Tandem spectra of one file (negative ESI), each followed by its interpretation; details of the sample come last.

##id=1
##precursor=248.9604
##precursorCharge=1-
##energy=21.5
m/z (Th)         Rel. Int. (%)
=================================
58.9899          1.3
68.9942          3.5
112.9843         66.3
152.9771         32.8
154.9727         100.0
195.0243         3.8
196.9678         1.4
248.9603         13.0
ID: Likely inorganic or metal-containing ion. Confidence 0.80. Retention 35.8 min.

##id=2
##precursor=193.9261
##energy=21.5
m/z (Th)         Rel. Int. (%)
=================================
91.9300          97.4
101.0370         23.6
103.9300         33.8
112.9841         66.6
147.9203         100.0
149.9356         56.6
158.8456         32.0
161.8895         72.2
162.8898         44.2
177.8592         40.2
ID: Likely inorganic or metal-containing ion. Confidence 0.80. The spectrum may be mixed. Retention 35.9 min.

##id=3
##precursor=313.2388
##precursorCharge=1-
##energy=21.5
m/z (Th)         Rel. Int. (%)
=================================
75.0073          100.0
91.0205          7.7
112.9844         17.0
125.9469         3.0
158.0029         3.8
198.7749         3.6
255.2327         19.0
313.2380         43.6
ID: C18H33O4-; most likely C18H34O4 as [M-H]-. No structure assigned. Retention 35.9 min.

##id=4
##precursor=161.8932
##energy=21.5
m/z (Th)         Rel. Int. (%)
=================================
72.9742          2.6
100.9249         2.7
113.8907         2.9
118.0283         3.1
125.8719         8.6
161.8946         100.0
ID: Likely inorganic or metal-containing ion. Confidence 0.65. The spectrum may be mixed. Retention 35.9 min.

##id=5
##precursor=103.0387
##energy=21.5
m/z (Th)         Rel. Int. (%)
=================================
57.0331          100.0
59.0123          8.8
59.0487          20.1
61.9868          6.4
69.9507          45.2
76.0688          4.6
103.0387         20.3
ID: Neutral losses: CO2 to 59.0487, CH2O2 to 57.0331. Retention 35.9 min.

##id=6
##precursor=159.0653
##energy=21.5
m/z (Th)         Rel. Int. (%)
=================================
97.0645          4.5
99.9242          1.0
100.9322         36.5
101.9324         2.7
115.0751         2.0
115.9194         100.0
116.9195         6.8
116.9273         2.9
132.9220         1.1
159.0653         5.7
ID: Likely inorganic or metal-containing ion. Confidence 0.80. The spectrum may be mixed. Retention 35.9 min.

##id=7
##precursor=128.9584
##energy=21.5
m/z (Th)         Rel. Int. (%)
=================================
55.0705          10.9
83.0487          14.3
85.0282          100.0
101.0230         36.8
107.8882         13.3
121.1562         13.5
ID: Likely inorganic or metal-containing ion. This scan alone may not settle the call. Confidence 0.78. The spectrum may be mixed. Retention 35.9 min.

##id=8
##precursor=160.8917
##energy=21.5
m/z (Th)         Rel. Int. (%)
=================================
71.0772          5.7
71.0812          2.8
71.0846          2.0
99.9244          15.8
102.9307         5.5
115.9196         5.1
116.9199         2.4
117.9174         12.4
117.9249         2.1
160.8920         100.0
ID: Likely inorganic or metal-containing ion. Confidence 0.80. The spectrum may be mixed. Retention 35.9 min.

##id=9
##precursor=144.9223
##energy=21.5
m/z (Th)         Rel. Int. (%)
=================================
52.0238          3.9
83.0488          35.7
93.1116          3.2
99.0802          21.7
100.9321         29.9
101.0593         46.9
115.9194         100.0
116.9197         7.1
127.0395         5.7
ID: Likely inorganic or metal-containing ion. Confidence 0.80. Retention 35.9 min.

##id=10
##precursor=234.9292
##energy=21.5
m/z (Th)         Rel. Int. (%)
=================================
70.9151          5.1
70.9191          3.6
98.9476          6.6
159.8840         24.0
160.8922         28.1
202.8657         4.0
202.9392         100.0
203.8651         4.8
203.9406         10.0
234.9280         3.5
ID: Likely inorganic or metal-containing ion. Confidence 0.80. Retention 35.9 min.

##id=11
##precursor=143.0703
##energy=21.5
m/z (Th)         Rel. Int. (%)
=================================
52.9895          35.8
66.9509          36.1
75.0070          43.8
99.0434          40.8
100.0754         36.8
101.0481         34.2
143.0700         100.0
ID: Likely inorganic or metal-containing ion. This scan alone may not settle the call. Confidence 0.78. The spectrum may be mixed. Retention 35.9 min.

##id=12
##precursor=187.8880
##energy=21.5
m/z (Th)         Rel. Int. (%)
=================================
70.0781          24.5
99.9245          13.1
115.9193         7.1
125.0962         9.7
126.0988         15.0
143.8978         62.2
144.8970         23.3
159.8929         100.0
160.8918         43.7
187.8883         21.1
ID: Likely inorganic or metal-containing ion. Confidence 0.80. Retention 35.9 min.

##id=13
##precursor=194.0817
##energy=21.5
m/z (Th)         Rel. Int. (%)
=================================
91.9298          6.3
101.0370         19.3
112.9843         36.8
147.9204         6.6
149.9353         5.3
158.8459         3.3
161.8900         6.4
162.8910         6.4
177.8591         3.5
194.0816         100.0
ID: Likely inorganic or metal-containing ion. This scan alone may not settle the call. Confidence 0.78. Retention 35.9 min.

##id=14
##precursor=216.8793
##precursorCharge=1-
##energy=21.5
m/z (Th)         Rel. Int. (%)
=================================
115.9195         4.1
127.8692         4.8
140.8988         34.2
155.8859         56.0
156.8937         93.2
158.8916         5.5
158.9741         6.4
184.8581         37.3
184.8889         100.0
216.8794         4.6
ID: Likely inorganic or metal-containing ion. Confidence 0.80. Retention 35.9 min.

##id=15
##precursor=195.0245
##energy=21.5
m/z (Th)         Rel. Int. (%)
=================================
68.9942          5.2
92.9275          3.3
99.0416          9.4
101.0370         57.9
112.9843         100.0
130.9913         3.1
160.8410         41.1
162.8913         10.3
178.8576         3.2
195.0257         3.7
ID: Likely inorganic or metal-containing ion. Confidence 0.80. Retention 35.9 min.

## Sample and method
Organism: Solanum lycopersicum
Acquired on: Thermo Q Exactive Plus Orbitrap
Strain: Moneymaker
Treatment: control (no waterlogging)
Method: C30 reversed phase, negative mode
Extract: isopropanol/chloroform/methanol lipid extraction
Material: roots
Sample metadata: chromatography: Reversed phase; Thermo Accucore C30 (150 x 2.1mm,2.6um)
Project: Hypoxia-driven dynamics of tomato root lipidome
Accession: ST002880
